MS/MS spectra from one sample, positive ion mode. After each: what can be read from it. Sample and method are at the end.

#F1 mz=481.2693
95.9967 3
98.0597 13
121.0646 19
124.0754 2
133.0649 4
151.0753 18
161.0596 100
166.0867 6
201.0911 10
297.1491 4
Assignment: Small ions: 151.0753 C9H11O2+, 121.0646 C8H9O+, 98.0597 C5H8NO+. Formula: undetermined. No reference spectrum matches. tR 11.7 min.

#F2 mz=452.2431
69.0332 6 C4H5O+
84.0804 17 C5H10N+
89.0594 3
110.0598 18 C6H8NO+
121.0647 7 C8H9O+
152.1068 100 C9H14NO+
173.0961 6 C12H13O+
208.1096 2
256.1702 3
284.1654 6
Assignment: Tentative composition C27H34NO5+. tR 11.8 min.

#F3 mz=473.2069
121.0642 13 C8H9O+
151.0864 35 C8H11N2O+
161.0596 100 C10H9O2+
271.3147 6
Assignment: Tentative composition C28H29N2O5+. tR 11.8 min.

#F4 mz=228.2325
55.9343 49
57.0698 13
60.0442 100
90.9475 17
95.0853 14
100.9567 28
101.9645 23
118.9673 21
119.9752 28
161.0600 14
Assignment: Ion C14H30NO+, likely [M+H]+ of C14H29NO; structure open. Some main peaks are unassigned, so the spectrum may be mixed. tR 12.0 min.

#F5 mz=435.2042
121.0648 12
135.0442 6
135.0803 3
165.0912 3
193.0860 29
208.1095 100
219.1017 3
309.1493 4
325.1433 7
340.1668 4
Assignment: Formula candidates: C21H28FN4O5+ (100% of fragment height); C23H32ClN2O4+ (100% of fragment height). The first would be C21H27FN4O5 as [M+H]+. Assuming C21H28FN4O5+: main product ions: 340.1668 C16H23FN3O4+, 208.1095 C7H15FN3O3+. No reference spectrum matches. tR 12.2 min.

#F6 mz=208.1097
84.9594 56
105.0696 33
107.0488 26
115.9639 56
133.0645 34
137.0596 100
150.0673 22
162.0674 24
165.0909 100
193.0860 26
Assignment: Precursor loses C2H6O to 162.0674. Small ions: 165.0909 C10H13O2+, 137.0596 C8H9O2+, 107.0488 C7H7O+, 105.0696 C8H9+. Formula: undetermined. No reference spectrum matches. tR 12.3 min.

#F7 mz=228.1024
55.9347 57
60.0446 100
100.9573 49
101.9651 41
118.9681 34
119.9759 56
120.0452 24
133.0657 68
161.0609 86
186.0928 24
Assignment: Small ions: 60.0446 C2H6NO+. Formula: undetermined. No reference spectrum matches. tR 12.4 min.

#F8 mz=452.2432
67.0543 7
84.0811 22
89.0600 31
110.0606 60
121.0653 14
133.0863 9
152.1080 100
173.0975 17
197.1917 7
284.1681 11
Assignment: Small ions: 89.0600 C4H9O2+, 84.0811 C5H10N+, 67.0543 C5H7+. Formula: undetermined. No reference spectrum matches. tR 12.5 min.

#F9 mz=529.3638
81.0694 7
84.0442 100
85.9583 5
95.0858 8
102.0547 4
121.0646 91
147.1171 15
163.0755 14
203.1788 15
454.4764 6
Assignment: Formula candidates: C31H49N2O5+ (89% of fragment height). Assuming C31H49N2O5+: main product ions: 203.1788 C15H23+, 163.0755 C10H11O2+, 147.1171 C11H15+, 121.0646 C8H9O+, 102.0547 C4H8NO2+, 95.0858 C7H11+, 84.0442 C4H6NO+, 81.0694 C6H9+. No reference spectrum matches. tR 12.5 min.

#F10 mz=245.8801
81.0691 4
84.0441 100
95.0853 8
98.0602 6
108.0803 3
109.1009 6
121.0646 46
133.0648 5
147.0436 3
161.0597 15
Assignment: Formula: undetermined. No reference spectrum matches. tR 12.5 min.

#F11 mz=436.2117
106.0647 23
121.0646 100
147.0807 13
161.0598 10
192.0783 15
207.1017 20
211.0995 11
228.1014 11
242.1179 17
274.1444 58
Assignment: Small ions: 121.0646 C8H9O+, 106.0647 C7H8N+. Formula: undetermined. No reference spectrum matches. tR 13.0 min.

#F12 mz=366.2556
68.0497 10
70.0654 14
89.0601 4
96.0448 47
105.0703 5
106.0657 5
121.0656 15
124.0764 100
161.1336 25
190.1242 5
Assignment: Small ions: 96.0448 C5H6NO+, 70.0654 C4H8N+, 68.0497 C4H6N+. Formula: undetermined. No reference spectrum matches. tR 13.1 min.

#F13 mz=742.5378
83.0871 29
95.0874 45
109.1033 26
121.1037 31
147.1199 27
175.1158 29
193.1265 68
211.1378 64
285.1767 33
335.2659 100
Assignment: Ion formula C41H77NO8P+; adduct and structure open. Some main peaks are unassigned, so the spectrum may be mixed. tR 13.1 min.

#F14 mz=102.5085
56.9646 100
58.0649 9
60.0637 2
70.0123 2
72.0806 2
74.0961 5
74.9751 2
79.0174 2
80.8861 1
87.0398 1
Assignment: Formula: undetermined. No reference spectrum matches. tR 13.4 min.

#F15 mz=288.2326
67.0539 10 C5H7+
69.0696 20 C5H9+
84.0804 16 C5H10N+
88.0755 9 C4H10NO+
106.0860 13
112.0755 100 C6H10NO+
138.0913 15 C8H12NO+
164.1068 9 C10H14NO+
178.1227 7 C11H16NO+
179.1308 17 C11H17NO+•
Assignment: Tentative composition C19H30NO+. tR 13.4 min.
Ranked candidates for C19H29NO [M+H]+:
- CC1CC2C3CCCC3(C)CCC2C2(C)C=CC(=O)NC12 6%
- 8-phenyl-1-piperidin-1-yloctan-1-one, O=C(CCCCCCCc1ccccc1)N1CCCCC1 4%
- procyclidine, OC(CCN1CCCC1)(c1ccccc1)C1CCCCC1 3%
- something else 87%

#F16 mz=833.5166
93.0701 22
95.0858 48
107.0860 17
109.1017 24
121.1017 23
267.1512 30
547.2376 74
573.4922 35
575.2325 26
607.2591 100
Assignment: Tentative composition C43H78O13P+. tR 13.4 min.

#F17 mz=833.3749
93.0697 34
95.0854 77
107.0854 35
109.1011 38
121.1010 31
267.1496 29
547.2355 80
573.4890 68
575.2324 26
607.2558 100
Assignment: Small ions: 121.1010 C9H13+, 109.1011 C8H13+, 107.0854 C8H11+, 95.0854 C7H11+, 93.0697 C7H9+. Formula: undetermined. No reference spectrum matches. tR 13.5 min.

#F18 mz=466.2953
84.0441 94 C4H6NO+
105.0696 35 C8H9+
109.1009 14 C8H13+
119.0854 16 C9H11+
121.0646 79 C8H9O+
133.1010 24 C10H13+
147.1167 27 C11H15+
161.0597 100 C10H9O2+
161.1324 13 C12H17+
203.1799 16 C15H23+
Assignment: Tentative composition C29H40NO4+. tR 14.0 min.

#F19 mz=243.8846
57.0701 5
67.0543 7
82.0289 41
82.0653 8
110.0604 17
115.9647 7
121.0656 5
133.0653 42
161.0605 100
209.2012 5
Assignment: Formula: undetermined. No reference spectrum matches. tR 14.2 min.

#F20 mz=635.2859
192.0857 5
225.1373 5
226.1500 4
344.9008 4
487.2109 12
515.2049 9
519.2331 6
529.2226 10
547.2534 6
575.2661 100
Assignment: Ion C37H39N4O6+, likely [M+H]+ of C37H38N4O6; structure open. tR 14.5 min.

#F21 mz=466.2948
84.0440 30 C4H6NO+
89.0593 25
95.0852 30 C7H11+
105.0695 100 C8H9+
119.0852 39 C9H11+
133.1009 73 C10H13+
147.1166 74 C11H15+
161.0595 25 C10H9O2+
161.1323 28 C12H17+
203.1793 66 C15H23+
Assignment: Tentative composition C29H40NO4+. tR 14.5 min.

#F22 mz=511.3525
84.0440 100 C4H6NO+
105.0695 46 C8H9+
119.0852 20 C9H11+
121.0644 100 C8H9O+
133.1009 36 C10H13+
147.1165 49 C11H15+
161.1321 18 C12H17+
163.0751 18 C10H11O2+
175.1480 21 C13H19+
203.1792 90 C15H23+
Assignment: Tentative composition C31H47N2O4+. tR 14.5 min.

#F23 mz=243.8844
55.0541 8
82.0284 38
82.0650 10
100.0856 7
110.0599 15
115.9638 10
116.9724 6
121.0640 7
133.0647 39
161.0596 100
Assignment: Formula: undetermined. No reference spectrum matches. tR 14.6 min.

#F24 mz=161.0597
78.9308 31
79.0545 83 C6H7+ (loss of C4H2O2)
90.0467 32 C7H6+•
95.0495 40 C6H7O+ (loss of C4H2O)
96.9415 11
103.0547 64 C8H7+ (loss of C2H2O2)
105.0703 25 C8H9+ (loss of C2O2)
118.0420 73 C8H6O+•
133.0655 100 C9H9O+ (loss of CO)
146.0848 74
Assignment: [M+H-H2O]+ of C10H10O3; a weak lead is 4-Methoxycinnamic acid, COc1ccc(C=CC(=O)O)cc1 or something close to it. Class: Cinnamic acids and derivatives. tR 15.1 min.
Ranked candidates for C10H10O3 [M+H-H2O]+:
- 4-Methoxycinnamic acid, COc1ccc(C=CC(=O)O)cc1 29%
- 2-Methoxycinnamic acid, COc1ccccc1C=CC(=O)O 10%
- 3-Methoxycinnamic acid, COc1cccc(C=CC(=O)O)c1 9%
- 3-hydroxy-5-methoxy-2,3-dihydroinden-1-one, COc1ccc2c(c1)C(O)CC2=O 4%
- something else 48%

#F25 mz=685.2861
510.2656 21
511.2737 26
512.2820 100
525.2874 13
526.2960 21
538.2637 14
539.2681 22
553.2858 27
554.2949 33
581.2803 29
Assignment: Formula candidates: C34H47ClN2NaO9+ (96% of fragment height). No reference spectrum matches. tR 15.3 min.

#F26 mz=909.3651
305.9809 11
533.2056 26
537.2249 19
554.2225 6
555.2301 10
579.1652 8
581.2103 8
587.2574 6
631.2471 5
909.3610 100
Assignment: Formula: undetermined. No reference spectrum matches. tR 15.7 min.

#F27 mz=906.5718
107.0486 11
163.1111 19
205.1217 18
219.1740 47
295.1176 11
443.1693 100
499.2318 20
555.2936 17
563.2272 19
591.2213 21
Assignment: Small ions: 163.1111 C11H15O+, 107.0486 C7H7O+. Formula: undetermined. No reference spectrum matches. tR 16.0 min.

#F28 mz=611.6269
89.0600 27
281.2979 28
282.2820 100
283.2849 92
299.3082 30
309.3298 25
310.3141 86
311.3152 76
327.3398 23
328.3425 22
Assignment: Small ions: 89.0600 C4H9O2+. Formula: undetermined. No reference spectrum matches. tR 16.0 min.

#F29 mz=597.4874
79.0539 43 C6H7+
81.0695 100 C6H9+
89.0594 60
93.0696 62 C7H9+
95.0852 80 C7H11+
107.0853 31 C8H11+
109.1008 34 C8H13+
121.1008 33 C9H13+
311.2950 95 C20H39O2+
312.2975 27
Assignment: Tentative composition C39H65O4+. tR 16.1 min.

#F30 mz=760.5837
89.0591 3
95.0850 9 C7H11+
109.1006 7 C8H13+
123.1164 5 C9H15+
137.0591 3
184.0728 19 C5H15NO4P+
185.0762 4
257.2468 5 C16H33O2+
313.2735 100 C19H37O3+
551.5028 17 C35H67O4+
Assignment: Tentative composition C42H83NO8P+. Class: Glycerophospholipids. tR 16.4 min.

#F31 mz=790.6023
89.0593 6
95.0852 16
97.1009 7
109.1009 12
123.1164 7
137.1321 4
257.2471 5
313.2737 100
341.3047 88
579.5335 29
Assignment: Small ions: 123.1164 C9H15+, 109.1009 C8H13+, 97.1009 C7H13+, 95.0852 C7H11+, 89.0593 C4H9O2+. Formula: undetermined. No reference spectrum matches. tR 16.7 min.

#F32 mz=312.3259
67.0539 30 C5H7+
71.0854 19 C5H11+
73.0282 42
74.0598 21 C3H8NO+
81.0697 28 C6H9+
88.0754 100 C4H10NO+
102.0912 58 C5H12NO+
109.1010 38 C8H13+
116.1067 16 C6H14NO+
312.3271 96 C20H42NO+ precursor
Assignment: [M+H]+ of C20H41NO; a weak lead is Icosanamide, CCCCCCCCCCCCCCCCCCCC(N)=O or something close to it. Class: Fatty Acyls. tR 16.8 min.
Ranked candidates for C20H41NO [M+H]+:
- Icosanamide, CCCCCCCCCCCCCCCCCCCC(N)=O 63%
- something else 37%

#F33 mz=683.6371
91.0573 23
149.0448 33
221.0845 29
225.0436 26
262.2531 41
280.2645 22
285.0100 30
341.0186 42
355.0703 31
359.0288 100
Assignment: Formula: undetermined. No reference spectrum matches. tR 17.0 min.

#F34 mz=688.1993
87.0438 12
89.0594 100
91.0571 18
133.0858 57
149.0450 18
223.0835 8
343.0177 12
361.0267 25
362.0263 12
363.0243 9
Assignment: Small ions: 133.0858 C6H13O3+, 89.0594 C4H9O2+, 87.0438 C4H7O2+. Formula: undetermined. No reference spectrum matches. tR 17.0 min.

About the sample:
Organism: Piper
Mass spectrometer: Orbitrap ID-X
Study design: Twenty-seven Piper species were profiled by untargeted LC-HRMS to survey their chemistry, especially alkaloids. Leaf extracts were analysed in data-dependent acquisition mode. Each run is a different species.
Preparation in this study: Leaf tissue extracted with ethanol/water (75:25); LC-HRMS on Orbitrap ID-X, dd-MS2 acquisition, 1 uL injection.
Method: LC-HRMS Orbitrap ID-X, dd-MS2, 1 uL injection
Extract: ethanol/water 75:25
Material: leaf
Data set: Piper Plants LC-HRMS Screening
Repository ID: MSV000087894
